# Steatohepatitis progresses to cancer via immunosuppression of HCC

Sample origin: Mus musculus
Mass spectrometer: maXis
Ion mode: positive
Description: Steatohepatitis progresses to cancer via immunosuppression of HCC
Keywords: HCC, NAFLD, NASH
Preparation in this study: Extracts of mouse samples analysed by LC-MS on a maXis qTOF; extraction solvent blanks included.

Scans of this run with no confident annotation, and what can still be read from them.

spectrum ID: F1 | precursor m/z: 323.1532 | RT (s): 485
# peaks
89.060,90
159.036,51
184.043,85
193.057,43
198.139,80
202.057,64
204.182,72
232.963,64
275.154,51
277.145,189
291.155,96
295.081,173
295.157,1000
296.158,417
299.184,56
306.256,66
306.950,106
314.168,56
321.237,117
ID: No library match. No confident formula. Losses from the precursor: CO to 295.157. By mass alone: 89.060 C4H9O2+.

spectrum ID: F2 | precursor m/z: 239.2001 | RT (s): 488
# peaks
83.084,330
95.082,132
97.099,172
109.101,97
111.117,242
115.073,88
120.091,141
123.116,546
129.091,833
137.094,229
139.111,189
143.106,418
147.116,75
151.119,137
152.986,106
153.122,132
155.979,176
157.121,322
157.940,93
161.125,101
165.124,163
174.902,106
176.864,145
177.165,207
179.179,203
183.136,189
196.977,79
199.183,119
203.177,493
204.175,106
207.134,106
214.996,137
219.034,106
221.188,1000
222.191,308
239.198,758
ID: Composition C15H27O2+; not identified further. A better scan would help confirm this.

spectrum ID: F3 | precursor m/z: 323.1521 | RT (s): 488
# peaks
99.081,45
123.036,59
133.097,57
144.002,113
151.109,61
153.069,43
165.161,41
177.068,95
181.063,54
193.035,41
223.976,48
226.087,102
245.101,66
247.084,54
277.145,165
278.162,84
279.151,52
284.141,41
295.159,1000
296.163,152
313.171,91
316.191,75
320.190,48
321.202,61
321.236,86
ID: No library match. No confident formula. Losses from the precursor: CH2O2 to 277.145. By mass alone: 133.097 C5H13N2O2+.

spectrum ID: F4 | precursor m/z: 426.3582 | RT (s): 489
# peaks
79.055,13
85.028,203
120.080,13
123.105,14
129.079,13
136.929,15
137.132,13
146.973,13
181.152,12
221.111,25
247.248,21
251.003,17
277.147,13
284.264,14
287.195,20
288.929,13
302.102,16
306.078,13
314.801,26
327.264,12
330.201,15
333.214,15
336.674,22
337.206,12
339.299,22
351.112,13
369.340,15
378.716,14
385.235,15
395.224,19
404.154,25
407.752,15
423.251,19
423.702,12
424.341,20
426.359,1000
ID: Best ion formula, uncertain: C25H48NO4+. (p = 0.57).
Annotated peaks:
- 79.055 = C6H7+
- 85.028 = C4H5O2+
- 120.080 = C8H10N+
- 137.132 = C10H17+
- 426.359 = precursor

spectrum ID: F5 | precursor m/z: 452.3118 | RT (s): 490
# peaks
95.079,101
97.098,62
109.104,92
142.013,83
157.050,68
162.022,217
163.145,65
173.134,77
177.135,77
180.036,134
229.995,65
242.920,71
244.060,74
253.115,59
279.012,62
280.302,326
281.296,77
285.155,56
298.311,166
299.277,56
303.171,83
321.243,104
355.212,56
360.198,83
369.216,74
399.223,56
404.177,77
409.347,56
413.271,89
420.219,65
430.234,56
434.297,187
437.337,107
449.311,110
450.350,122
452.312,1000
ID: Best ion formula, uncertain: C22H47NO6P+. A better scan would help confirm this.

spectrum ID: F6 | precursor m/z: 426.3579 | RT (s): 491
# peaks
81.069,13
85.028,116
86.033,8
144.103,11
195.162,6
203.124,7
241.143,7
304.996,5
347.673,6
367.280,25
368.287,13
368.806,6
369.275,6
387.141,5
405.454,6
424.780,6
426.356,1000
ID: Composition C25H48NO4+; not identified further. Class: Fatty Acyls. A better scan would help confirm this. (p = 0.96).
Annotated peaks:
- 85.028 = C4H5O2+
- 241.143 = C13H21O4+
- 426.356 = precursor

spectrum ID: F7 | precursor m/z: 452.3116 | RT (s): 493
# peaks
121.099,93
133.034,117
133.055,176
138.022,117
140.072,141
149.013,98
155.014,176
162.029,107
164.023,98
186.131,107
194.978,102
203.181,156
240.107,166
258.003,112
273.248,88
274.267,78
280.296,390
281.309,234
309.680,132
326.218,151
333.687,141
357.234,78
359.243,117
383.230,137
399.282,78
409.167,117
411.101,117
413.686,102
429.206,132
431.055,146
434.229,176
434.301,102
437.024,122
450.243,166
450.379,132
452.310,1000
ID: Best ion formula, uncertain: C22H47NO6P+. A better scan would help confirm this.

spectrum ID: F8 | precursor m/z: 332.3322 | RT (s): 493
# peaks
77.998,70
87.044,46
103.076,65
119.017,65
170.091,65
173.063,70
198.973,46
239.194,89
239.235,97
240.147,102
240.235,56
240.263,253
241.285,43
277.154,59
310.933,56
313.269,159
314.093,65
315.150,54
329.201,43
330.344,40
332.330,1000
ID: Composition C23H42N+; not identified further. A better scan would help confirm this.

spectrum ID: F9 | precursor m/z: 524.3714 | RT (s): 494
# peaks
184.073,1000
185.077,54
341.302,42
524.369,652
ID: Composition C26H55NO7P+; not identified further. Class: Glycerophospholipids. A better scan would help confirm this. (p = 0.96).
Annotated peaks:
- 184.073 = C5H15NO4P+
- 524.369 = precursor

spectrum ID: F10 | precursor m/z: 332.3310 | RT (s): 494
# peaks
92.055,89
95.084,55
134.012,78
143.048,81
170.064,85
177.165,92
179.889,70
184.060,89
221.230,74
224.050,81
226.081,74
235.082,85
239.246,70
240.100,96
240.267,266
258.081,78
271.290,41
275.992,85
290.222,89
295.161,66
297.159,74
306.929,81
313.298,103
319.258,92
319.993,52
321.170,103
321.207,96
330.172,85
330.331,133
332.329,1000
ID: [M]+ of C23H42N; a weak lead is Benzyl-dimethyl-tetradecylammonium, CCCCCCCCCCCCCC[N+](C)(C)Cc1ccccc1 or something close to it.

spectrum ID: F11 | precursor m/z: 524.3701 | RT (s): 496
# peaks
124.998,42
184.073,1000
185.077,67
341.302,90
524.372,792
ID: Composition C26H55NO7P+; not identified further. Class: Glycerophospholipids. A better scan would help confirm this. (p = 0.96).
Annotated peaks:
- 184.073 = C5H15NO4P+
- 341.302 = C21H41O3+
- 524.372 = precursor

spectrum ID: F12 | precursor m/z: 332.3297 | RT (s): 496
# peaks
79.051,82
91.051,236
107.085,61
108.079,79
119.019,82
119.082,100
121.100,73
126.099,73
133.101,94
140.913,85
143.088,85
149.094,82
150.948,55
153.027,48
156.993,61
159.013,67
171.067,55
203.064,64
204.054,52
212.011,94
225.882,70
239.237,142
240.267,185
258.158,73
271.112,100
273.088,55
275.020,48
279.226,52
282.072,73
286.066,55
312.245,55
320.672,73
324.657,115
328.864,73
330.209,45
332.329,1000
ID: Best ion formula, uncertain: C23H42N+.

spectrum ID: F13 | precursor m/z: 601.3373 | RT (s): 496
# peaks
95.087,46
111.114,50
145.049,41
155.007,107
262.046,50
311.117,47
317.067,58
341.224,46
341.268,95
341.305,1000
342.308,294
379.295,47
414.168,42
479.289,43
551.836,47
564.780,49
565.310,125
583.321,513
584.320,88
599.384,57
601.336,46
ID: Probably LPI 18:0, C27H53O12P, as [M+H]+. (p = 0.72).
Annotated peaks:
- 145.049 = C6H9O4+
- 341.268 = C20H37O4+
- 341.305 = C21H41O3+
- 379.295 = C20H44O4P+
- 565.310 = C27H50O10P+ (loss of 2 H2O)
- 583.321 = C27H52O11P+ (loss of H2O)
- 601.336 = precursor

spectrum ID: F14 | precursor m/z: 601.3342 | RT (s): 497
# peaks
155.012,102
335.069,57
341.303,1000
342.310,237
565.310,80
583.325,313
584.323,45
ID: Probably LPI 18:0, C27H53O12P, as [M+H]+. (p = 0.77).
Annotated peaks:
- 341.303 = C21H41O3+
- 565.310 = C27H50O10P+ (loss of 2 H2O)
- 583.325 = C27H52O11P+ (loss of H2O)

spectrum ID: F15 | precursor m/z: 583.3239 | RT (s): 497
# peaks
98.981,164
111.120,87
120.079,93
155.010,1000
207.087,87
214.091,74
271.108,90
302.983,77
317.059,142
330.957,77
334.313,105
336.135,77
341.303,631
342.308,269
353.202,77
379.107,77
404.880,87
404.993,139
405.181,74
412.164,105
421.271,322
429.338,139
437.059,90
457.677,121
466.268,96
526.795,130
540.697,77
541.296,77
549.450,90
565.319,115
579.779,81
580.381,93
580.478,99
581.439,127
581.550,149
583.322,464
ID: Best ion formula, uncertain: C32H48NaO8+. (p = 0.59).
Annotated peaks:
- 207.087 = C8H15O6+
- 341.303 = C21H41O3+
- 421.271 = C26H38NaO3+
- 429.338 = C28H45O3+
- 583.322 = precursor

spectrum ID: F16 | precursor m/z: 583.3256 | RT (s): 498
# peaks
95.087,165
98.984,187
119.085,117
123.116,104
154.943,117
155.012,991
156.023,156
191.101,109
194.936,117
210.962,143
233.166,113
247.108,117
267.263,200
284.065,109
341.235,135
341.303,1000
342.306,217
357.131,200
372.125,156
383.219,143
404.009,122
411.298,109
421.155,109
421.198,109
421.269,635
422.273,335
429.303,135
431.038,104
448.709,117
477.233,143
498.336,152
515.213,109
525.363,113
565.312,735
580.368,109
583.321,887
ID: Probably LPI 18:0, C27H53O12P, as [M+H-H2O]+. A better scan would help confirm this. (p = 0.77).
Annotated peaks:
- 98.984 = H4O4P+
- 119.085 = C9H11+
- 123.116 = C9H15+
- 210.962 = C4H4O8P+
- 247.108 = C11H20O4P+
- 341.303 = C21H41O3+
- 357.131 = C13H26O9P+
- 383.219 = C17H36O7P+
- 421.198 = C19H34O8P+
- 421.269 = C21H42O6P+
- 565.312 = C27H50O10P+ (loss of H2O)
- 583.321 = precursor
